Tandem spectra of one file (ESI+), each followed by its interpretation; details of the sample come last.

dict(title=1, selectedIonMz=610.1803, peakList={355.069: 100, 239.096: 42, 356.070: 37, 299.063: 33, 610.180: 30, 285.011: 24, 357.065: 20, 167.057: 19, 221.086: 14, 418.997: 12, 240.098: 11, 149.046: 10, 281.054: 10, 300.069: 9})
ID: Likely siloxane background ion. Confidence 0.95. Retention 596 s.

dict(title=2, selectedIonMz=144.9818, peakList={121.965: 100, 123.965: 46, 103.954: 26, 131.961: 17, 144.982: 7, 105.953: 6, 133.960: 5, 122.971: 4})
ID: Likely inorganic or metal-containing ion. Confidence 0.80. Retention 574 s.

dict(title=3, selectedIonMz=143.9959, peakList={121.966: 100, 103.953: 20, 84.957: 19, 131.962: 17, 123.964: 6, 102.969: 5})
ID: Likely inorganic or metal-containing ion. Confidence 0.80. Retention 610 s.

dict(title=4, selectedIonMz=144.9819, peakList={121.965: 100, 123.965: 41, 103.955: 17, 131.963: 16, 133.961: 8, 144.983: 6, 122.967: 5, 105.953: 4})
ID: Likely inorganic or metal-containing ion. Confidence 0.80. Retention 538 s.

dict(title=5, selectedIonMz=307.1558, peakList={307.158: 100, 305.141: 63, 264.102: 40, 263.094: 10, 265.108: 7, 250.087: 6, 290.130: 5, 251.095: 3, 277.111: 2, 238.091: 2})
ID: Candidate ion formulas, none certain: C18H19N4O+ (90% of fragment height). Top candidate: [M+H]+ of C18H18N4O. Under C18H19N4O+: assigned ions: 290.130 C18H16N3O+, 263.094 C15H11N4O+, 251.095 C14H11N4O+. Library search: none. Retention 217 s.

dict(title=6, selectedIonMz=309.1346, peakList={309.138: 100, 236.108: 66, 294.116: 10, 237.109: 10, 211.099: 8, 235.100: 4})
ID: Likely nickel adduct ion: NiC16H27O2+. Confidence 0.63. Retention 172 s.

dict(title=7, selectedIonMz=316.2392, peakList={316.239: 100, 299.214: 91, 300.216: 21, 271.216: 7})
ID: Ion C19H30N3O+, likely [M+H]+ of C19H29N3O; structure open. A better scan would help confirm this. Confidence 0.92. Retention 231 s.
Possible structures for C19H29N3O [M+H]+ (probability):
- NC(=O)CCCCCCCCCCCc1nc2ccccc2[nH]1 (in silico) (0.19)
- none of these (0.81)
Peak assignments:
- m/z 271.216 C18H27N2+
- m/z 299.214 C19H27N2O+
- m/z 316.239 C19H30N3O+ precursor

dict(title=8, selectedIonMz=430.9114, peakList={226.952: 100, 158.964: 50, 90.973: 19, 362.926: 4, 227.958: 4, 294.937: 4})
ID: Likely inorganic or metal-containing ion. Confidence 0.80. Retention 602 s.

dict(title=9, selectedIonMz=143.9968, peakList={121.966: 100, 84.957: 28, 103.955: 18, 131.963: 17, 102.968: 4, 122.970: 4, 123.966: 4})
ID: Likely inorganic or metal-containing ion. Confidence 0.80. Retention 606 s.

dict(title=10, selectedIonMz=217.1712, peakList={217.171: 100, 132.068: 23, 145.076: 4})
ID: Best ion formula, uncertain: C14H21N2+. A better scan would help confirm this. Confidence 0.70. Retention 240 s.
Peak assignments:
- m/z 145.076 C9H9N2+
- m/z 217.171 C14H21N2+ precursor
